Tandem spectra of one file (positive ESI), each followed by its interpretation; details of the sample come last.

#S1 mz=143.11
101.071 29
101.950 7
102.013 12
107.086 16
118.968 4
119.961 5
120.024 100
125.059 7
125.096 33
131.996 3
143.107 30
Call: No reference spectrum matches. No formula scored well. RT = 6.1 min

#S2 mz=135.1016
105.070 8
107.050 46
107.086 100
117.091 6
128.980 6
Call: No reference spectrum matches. No formula scored well. RT = 6.2 min

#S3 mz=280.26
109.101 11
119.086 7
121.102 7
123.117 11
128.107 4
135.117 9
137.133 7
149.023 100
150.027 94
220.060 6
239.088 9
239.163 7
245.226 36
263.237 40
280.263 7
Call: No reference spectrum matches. No formula scored well. RT = 6.2 min

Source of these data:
Acquired on: qExactive
Study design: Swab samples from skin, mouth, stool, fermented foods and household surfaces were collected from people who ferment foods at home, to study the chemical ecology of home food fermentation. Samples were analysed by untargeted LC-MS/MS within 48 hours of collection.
This injection: run type: blank; method: C18 reversed phase, positive mode, QExactive, data-dependent MS/MS
Dataset: Fermentation Festival Samples GNPS
